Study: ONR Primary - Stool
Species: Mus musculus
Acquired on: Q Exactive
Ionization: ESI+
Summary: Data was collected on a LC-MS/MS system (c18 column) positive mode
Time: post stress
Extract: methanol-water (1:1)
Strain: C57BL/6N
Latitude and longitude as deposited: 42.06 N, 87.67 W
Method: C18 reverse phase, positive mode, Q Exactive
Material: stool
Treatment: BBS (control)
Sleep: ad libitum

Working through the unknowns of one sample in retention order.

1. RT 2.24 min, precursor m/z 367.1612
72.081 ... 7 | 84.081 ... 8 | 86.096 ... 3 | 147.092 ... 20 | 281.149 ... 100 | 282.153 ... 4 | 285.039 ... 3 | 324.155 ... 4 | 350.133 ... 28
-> Best ion formula, uncertain: C16H23N4O6+. A better scan would help confirm this. Estimated probability 0.79.
Fragment ions: 350.133: C16H20N3O6+ (loss of NH3); 281.149: C14H21N2O4+ (loss of C2H2N2O2); 147.092: C9H11N2+; 84.081: C5H10N+; 72.081: C4H10N+

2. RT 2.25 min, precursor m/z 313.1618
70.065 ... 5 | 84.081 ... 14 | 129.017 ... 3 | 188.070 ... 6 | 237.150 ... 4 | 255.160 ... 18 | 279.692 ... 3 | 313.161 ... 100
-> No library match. No confident formula. Fragments with one fitting formula: 84.081 C5H10N+, 70.065 C4H8N+. Possible markers: 84.081 (lysine or pipecolate immonium), 70.065 (proline immonium).

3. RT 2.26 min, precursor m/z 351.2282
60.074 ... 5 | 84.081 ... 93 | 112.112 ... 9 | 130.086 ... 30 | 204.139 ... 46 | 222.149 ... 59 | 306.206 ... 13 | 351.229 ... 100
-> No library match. Tentative formulas, best first: C19H31N2O4+ (94% of fragment height). If right, neutral C19H30N2O4, [M+H]+. Assuming C19H31N2O4+: fragment formulas: 306.206 C18H28NO3+, 222.149 C13H20NO2+, 204.139 C13H18NO+, 130.086 C6H12NO2+, 112.112 C7H14N+, 84.081 C5H10N+. Mass differences fit CH3NO to 306.206.

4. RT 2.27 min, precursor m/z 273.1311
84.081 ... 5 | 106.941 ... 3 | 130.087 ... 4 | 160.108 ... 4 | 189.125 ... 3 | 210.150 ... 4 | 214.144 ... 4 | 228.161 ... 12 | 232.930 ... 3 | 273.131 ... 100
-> Reads as inorganic or metal-containing ion. A better scan would help confirm this. Estimated probability 0.77.

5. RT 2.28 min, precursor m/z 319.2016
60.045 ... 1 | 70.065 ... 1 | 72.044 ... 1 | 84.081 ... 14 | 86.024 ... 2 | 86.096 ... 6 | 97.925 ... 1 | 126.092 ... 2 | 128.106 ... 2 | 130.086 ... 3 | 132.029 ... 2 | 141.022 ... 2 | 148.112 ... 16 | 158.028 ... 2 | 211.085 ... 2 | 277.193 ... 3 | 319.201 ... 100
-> Best ion formula, uncertain: C18H27N2O3+. A better scan would help confirm this. Estimated probability 0.73.
Fragment ions: 319.201: C18H27N2O3+ (precursor); 148.112: C10H14N+; 130.086: C6H12NO2+; 128.106: C7H14NO+; 126.092: C7H12NO+; 86.096: C5H12N+; 86.024: C3H4NO2+; 84.081: C5H10N+; 72.044: C3H6NO+; 70.065: C4H8N+; 60.045: C2H6NO+

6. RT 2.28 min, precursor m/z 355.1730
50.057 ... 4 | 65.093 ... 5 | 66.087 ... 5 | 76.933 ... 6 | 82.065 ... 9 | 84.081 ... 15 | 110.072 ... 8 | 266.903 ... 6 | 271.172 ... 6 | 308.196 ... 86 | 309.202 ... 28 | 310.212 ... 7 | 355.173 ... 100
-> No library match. No confident formula. Fragments with one fitting formula: 84.081 C5H10N+, 82.065 C5H8N+. Possible markers: 84.081 (lysine or pipecolate immonium).

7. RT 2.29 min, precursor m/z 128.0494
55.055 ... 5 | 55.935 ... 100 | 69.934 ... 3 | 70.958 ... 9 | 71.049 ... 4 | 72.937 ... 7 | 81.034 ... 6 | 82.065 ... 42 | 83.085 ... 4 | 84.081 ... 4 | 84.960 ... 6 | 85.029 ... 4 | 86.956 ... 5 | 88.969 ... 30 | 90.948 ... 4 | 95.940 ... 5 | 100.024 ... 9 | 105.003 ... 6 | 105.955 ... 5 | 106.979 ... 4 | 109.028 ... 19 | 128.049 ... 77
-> Composition C9H6N+; not identified further. Another ion of the same compound would help confirm this. Much of the strong signal is not assigned to this ion.

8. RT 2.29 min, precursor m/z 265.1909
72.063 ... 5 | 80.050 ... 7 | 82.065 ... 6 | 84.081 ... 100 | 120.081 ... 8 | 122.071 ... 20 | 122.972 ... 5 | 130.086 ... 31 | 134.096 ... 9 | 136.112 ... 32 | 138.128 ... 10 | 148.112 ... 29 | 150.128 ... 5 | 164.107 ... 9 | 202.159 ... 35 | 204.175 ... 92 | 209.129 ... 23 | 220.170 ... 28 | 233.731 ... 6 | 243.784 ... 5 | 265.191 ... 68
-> Best ion formula, uncertain: C15H25N2O2+. Likely class: Carboxylic acids and derivatives. Estimated probability 0.79.
Fragment ions: 265.191: C15H25N2O2+ (precursor); 220.170: C14H22NO+ (loss of CH3NO); 204.175: C14H22N+ (loss of CH3NO2); 202.159: C14H20N+ (loss of CH5NO2); 164.107: C10H14NO+; 150.128: C10H16N+; 148.112: C10H14N+; 138.128: C9H16N+; 136.112: C9H14N+; 134.096: C9H12N+; 130.086: C6H12NO2+; 120.081: C8H10N+; 84.081: C5H10N+; 82.065: C5H8N+; 80.050: C5H6N+
